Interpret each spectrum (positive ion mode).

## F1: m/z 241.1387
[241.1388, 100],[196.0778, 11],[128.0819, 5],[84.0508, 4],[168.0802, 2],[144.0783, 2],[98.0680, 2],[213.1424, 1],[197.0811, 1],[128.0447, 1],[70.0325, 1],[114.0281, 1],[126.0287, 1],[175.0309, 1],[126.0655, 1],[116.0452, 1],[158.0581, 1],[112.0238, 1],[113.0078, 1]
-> Mass differences fit CO to 213.1424. Small ions: 126.0655 C5H8N3O+. Elutes at 0.4 min.

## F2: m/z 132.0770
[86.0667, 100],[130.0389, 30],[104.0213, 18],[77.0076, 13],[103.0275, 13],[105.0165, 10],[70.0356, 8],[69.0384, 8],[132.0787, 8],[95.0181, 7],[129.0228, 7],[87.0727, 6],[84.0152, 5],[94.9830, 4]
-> Tentative composition C4H10N3O2+. Much of the strong signal is not assigned to this ion. Elutes at 0.4 min.

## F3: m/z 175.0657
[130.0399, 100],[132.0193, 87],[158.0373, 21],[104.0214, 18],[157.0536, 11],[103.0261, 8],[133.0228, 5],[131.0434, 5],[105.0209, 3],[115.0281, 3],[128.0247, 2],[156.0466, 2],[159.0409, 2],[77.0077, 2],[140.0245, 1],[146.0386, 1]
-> Mass differences fit H2O to 157.0536. Elutes at 0.4 min.

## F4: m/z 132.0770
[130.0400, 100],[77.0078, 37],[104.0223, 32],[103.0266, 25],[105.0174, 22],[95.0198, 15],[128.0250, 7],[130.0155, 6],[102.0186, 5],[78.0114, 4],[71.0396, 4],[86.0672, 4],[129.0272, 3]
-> Tentative composition C4H10N3O2+. Much of the strong signal is not assigned to this ion. Elutes at 0.5 min.

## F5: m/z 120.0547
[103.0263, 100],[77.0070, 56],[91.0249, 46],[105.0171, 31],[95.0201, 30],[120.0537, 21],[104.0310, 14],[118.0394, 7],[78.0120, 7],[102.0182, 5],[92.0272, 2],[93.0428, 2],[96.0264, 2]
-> Small ions: 118.0394 C6H4N3+. Elutes at 0.5 min.

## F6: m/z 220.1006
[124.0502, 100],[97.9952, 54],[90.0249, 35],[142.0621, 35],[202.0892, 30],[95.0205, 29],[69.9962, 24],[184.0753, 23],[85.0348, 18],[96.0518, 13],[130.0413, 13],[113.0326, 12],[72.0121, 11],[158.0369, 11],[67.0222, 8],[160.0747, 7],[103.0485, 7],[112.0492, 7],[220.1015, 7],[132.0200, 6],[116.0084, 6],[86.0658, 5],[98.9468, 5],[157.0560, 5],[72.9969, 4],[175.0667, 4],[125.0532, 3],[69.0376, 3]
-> Mass differences fit H2O to 202.0892. Elutes at 0.6 min.

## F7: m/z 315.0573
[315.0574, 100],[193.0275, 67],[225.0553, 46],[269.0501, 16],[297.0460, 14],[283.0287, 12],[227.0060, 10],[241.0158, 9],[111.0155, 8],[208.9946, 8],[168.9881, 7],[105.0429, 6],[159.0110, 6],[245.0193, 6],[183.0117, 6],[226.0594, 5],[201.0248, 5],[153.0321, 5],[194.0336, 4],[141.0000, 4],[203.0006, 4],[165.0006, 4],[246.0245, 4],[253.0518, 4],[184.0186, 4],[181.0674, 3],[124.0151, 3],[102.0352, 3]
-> Mass differences fit H2O to 297.0460, CH2O2 to 269.0501. Elutes at 0.7 min.

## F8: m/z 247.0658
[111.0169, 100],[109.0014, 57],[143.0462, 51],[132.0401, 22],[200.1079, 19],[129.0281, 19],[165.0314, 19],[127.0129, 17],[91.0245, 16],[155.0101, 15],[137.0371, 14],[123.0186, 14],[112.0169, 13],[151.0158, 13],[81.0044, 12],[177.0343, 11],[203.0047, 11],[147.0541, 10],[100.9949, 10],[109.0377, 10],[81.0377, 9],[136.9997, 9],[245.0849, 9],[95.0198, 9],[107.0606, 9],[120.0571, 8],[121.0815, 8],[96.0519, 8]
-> Small ions: 107.0606 C6H7N2+. Elutes at 0.8 min.

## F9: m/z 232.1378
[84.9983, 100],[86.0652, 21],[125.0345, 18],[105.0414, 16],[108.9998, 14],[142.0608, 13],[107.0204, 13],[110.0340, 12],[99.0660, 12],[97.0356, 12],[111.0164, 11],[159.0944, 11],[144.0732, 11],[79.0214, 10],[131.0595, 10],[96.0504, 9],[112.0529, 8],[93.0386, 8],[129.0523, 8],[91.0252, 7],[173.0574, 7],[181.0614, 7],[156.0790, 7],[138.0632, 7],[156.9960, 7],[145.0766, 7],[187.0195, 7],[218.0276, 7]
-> No annotation. Elutes at 0.8 min.

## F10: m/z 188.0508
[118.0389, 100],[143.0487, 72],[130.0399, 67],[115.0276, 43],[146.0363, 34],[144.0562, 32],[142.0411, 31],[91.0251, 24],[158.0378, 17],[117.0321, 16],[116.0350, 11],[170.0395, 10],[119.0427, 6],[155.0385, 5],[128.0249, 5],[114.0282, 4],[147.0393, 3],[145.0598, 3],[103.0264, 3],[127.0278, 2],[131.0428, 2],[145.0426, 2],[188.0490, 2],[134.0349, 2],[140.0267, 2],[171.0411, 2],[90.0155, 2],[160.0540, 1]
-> Mass differences fit H2O to 170.0395. Elutes at 0.9 min.

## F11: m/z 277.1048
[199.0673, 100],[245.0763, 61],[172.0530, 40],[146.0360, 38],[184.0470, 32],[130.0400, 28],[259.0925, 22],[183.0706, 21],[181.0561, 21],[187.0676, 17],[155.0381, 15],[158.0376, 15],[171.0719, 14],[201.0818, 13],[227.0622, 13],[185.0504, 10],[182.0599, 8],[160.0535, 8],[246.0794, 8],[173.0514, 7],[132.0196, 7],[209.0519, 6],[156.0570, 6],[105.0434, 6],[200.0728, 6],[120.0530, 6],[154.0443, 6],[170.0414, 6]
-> Reads as calcium adduct ion (CaC13H21N2S+). Elutes at 1.1 min.

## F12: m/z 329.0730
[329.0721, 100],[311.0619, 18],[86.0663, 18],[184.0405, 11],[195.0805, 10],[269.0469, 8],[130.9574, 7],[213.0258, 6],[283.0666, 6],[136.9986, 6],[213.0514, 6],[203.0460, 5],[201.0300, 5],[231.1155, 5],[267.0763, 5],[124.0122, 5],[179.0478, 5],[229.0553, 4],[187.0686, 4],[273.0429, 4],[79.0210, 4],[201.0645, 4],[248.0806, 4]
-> Mass differences fit H2O to 311.0619, CH2O2 to 283.0666. Elutes at 1.3 min.

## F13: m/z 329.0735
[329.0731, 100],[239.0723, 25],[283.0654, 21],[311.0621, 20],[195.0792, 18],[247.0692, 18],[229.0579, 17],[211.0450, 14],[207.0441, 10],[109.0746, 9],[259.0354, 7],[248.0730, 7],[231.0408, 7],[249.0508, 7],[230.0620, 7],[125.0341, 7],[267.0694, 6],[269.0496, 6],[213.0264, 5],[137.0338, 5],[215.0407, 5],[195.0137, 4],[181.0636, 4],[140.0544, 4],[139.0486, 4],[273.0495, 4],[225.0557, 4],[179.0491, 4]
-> Mass differences fit H2O to 311.0621. Small ions: 125.0341 C5H5N2O2+. Formula candidates: C14H12F3N2O4+ 0.16. Elutes at 1.4 min.

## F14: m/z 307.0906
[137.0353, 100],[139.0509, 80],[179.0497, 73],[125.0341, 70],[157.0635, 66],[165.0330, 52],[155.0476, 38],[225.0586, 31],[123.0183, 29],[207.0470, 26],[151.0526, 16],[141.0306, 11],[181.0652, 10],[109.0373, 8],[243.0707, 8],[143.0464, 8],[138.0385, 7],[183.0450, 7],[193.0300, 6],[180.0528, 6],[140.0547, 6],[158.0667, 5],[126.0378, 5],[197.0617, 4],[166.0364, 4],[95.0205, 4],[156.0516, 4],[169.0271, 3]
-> Small ions: 125.0341 C5H5N2O2+, 123.0183 C5H3N2O2+. Elutes at 1.4 min.

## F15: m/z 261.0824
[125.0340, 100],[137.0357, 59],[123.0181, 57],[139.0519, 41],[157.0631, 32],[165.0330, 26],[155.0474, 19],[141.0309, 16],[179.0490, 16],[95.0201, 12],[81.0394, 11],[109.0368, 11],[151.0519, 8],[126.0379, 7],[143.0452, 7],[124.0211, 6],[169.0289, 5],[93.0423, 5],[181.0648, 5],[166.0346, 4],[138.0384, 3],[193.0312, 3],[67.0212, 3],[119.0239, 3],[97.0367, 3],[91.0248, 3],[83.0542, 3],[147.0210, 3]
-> Small ions: 143.0452 C5H7N2O3+, 125.0340 C5H5N2O2+, 123.0181 C5H3N2O2+. Elutes at 1.4 min.

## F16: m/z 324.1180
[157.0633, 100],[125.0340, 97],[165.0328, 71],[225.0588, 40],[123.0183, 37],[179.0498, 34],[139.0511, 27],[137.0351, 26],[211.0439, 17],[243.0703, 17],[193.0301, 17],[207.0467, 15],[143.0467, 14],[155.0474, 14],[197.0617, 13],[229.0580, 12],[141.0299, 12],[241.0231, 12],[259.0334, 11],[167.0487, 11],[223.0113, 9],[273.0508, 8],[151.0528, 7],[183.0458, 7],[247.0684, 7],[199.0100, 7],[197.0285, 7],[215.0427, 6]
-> Small ions: 125.0340 C5H5N2O2+, 123.0183 C5H3N2O2+. Elutes at 1.4 min.

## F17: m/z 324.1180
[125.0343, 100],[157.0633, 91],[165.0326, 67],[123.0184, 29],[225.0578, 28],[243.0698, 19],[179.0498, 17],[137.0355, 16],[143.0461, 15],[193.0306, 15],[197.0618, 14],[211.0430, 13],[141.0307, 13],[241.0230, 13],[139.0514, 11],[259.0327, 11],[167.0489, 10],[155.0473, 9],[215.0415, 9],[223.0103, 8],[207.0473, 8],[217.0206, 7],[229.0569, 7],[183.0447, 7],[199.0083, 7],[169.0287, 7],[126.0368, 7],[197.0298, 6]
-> Small ions: 125.0343 C5H5N2O2+, 123.0184 C5H3N2O2+. Elutes at 1.4 min.

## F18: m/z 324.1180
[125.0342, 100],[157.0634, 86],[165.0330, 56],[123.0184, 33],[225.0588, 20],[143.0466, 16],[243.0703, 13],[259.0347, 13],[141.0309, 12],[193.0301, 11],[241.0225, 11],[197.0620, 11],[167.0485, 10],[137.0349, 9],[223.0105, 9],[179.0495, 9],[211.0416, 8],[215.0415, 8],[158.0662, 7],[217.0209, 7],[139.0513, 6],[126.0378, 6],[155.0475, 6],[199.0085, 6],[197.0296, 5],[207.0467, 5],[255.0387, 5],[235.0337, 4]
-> Small ions: 125.0342 C5H5N2O2+, 123.0184 C5H3N2O2+. Elutes at 1.4 min.

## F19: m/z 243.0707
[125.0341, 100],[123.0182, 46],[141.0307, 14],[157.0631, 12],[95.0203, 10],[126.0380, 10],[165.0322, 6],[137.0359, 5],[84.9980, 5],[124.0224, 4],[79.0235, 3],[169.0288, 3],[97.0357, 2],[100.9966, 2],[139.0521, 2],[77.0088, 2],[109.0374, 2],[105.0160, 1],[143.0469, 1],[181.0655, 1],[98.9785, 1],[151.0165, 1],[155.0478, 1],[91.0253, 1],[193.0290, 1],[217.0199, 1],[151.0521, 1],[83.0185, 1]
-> Small ions: 125.0341 C5H5N2O2+, 123.0182 C5H3N2O2+. Elutes at 1.5 min.

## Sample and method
Source: Turbinellus floccosus
Instrument: impact HD
Study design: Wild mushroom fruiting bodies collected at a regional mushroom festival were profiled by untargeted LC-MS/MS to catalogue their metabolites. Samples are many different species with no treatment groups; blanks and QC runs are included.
This injection: extract: methanol; setting: wild collected, mushroom festival, rural; material: mushroom fruiting body tissue
Data set: Mount Pisgah Mushrooms 2019 Samples
